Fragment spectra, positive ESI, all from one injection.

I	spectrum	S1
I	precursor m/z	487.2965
(135.096, 5)
(183.077, 5) C6H16O4P+
(229.077, 9)
(243.080, 5) C18H11O+
(263.046, 23)
(298.100, 5)
(303.997, 6)
(305.129, 6) C17H22O3P+
(316.099, 5)
(319.107, 36) C17H20O4P+
(338.012, 6)
(363.675, 7)
(363.883, 5)
(367.320, 6)
(375.172, 85) C21H28O4P+
(376.171, 11)
(391.215, 7)
(409.264, 5)
(423.230, 7)
(426.261, 7)
(431.234, 91) C25H36O4P+ (loss of C4H8)
(432.234, 29)
(437.935, 7)
(442.005, 7)
(446.698, 6)
(451.141, 7)
(466.721, 5)
(476.459, 9)
(482.293, 7)
(485.324, 6)
(487.298, 100) C29H44O4P+ (precursor)
Interpretation: C29H44O4P+; most likely C29H43O4P as [M+H]+. No structure assigned. This scan alone may not settle the call. Confidence 0.81. Elutes at 541 s.
Structure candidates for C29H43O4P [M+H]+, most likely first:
- CC(C)(C)c1cc2c(c(C(C)(C)C)c1)OP(=O)(O)Oc1c(cc(C(C)(C)C)cc1C(C)(C)C)C2 35%
- C=CC(C)(C)c1ccc(OP(=O)(O)Oc2ccc(C(C)(C)C)cc2C(C)(C)C)c(C(C)(C)C)c1 3%
- not listed 62%

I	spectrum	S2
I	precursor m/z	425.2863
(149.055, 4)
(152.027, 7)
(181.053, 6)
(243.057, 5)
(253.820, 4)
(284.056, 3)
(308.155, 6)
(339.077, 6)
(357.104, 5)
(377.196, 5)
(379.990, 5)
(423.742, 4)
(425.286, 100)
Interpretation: Tentative composition C22H42NaO6+. This ion alone may not settle the call. Elutes at 590 s.

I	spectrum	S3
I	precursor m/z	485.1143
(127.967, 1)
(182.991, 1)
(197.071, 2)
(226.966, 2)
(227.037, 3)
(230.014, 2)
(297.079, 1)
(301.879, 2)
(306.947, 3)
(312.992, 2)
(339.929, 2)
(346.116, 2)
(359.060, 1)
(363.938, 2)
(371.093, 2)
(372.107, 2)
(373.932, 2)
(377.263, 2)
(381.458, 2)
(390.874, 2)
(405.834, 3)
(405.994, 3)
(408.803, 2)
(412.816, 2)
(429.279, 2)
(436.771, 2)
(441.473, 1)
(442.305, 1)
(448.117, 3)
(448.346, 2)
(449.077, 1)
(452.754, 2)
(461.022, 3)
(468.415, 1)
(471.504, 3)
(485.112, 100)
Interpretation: Tentative composition C23H21F3N2NaO3S+. This ion alone may not settle the call. Elutes at 556 s.

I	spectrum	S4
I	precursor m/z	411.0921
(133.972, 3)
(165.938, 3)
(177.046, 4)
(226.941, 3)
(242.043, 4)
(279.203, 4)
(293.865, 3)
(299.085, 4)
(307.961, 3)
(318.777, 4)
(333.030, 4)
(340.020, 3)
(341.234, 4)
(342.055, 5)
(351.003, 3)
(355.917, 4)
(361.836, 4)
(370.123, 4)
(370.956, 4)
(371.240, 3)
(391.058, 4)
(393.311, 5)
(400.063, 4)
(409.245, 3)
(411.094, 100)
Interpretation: Tentative composition C22H16N2NaO5+. This scan alone may not settle the call. Elutes at 480 s.

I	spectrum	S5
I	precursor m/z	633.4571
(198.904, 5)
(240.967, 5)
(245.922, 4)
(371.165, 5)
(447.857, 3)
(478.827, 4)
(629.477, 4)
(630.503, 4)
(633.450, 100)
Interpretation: Tentative composition C32H66NaO10+. This ion alone may not settle the call. Elutes at 573 s.

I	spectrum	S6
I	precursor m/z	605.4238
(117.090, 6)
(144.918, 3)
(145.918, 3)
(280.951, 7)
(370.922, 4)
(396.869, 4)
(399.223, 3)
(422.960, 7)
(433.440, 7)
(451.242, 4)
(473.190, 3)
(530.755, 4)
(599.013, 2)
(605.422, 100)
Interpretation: Tentative composition C30H62NaO10+. This ion alone may not settle the call. Elutes at 508 s.

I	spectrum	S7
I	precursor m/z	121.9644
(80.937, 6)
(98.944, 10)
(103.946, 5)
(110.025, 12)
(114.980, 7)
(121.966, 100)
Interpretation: Likely inorganic or metal-containing ion. This scan alone may not settle the call. Confidence 0.70. Elutes at 588 s.

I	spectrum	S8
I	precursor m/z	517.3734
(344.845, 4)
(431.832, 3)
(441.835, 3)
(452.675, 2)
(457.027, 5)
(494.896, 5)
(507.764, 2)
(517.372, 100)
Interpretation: The ion is C26H54NaO8+. This ion alone may not settle the call. Elutes at 508 s.

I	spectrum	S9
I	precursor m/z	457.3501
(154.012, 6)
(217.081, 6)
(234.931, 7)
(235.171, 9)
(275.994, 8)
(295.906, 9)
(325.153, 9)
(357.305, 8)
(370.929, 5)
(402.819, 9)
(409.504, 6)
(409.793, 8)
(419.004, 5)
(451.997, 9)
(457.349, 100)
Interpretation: The ion is C24H50NaO6+. This ion alone may not settle the call. Elutes at 581 s.

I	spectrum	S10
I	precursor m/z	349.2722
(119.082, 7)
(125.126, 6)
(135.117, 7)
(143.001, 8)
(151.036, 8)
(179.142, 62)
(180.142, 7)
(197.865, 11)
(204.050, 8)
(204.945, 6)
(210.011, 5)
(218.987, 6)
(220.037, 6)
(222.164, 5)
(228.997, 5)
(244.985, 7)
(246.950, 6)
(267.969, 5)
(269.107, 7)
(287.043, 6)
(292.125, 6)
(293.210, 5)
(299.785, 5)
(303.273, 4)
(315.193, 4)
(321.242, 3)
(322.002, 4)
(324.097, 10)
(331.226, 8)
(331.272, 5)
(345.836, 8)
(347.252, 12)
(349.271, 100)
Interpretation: Tentative composition C22H37O3+. This scan alone may not settle the call. Elutes at 501 s.

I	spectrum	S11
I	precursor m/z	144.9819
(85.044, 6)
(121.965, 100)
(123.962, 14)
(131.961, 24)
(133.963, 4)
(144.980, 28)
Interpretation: Likely inorganic or metal-containing ion. Confidence 0.80. Elutes at 577 s.

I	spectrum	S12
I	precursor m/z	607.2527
(259.122, 5) C18H15N2+
(270.870, 5)
(292.094, 6)
(311.144, 3) C23H19O+
(361.147, 4) C17H21N4O5+
(390.167, 4)
(403.185, 4) C21H27N2O6+
(424.952, 3)
(426.169, 4) C27H24NO4+
(429.174, 5) C21H25N4O6+
(431.088, 5) C28H15O5+
(431.158, 5) C25H23N2O5+
(431.185, 8)
(432.176, 5)
(433.352, 4)
(435.223, 5)
(438.211, 6)
(443.215, 4)
(445.181, 5) C31H25O3+
(446.212, 11) C31H28NO2+
(448.208, 5)
(448.442, 5)
(449.157, 4)
(474.195, 6) C34H24N3+
(475.214, 9) C30H27N4O2+
(491.246, 5) C31H31N4O2+
(492.218, 8) C32H30NO4+
(505.252, 7)
(519.231, 15)
(536.289, 4)
(547.231, 20) C33H31N4O4+ (loss of C2H4O2)
(566.735, 4)
(579.262, 15) C34H35N4O5+ (loss of CO)
(580.262, 4)
(604.285, 4)
(607.251, 100) C35H35N4O6+ (precursor)
Interpretation: Tentative composition C35H35N4O6+. This scan alone may not settle the call. Confidence 0.79. Elutes at 537 s.

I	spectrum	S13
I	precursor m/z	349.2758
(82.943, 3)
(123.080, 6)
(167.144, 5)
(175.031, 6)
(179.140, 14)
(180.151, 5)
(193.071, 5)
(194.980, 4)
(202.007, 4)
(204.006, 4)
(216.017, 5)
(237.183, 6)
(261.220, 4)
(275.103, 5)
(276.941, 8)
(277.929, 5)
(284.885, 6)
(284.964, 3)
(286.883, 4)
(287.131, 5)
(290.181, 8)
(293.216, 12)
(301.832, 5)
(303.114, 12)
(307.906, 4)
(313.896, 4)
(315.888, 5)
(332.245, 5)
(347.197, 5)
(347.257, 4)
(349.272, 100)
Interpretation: Tentative composition C22H37O3+. This scan alone may not settle the call. Elutes at 502 s.

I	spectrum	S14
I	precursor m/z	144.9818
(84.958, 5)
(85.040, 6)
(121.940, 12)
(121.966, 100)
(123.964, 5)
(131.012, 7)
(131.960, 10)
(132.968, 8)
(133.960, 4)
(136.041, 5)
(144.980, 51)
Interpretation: Likely inorganic or metal-containing ion. Confidence 0.80. Elutes at 518 s.

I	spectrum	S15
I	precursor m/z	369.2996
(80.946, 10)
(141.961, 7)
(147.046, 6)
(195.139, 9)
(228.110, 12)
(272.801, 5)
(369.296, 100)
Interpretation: Tentative composition C22H41O4+. Elutes at 582 s.

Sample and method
Organism: Citrus medica
Instrument: maXis 4G
Strain: Citron
Extract: ethanol
Material: leaf
Study: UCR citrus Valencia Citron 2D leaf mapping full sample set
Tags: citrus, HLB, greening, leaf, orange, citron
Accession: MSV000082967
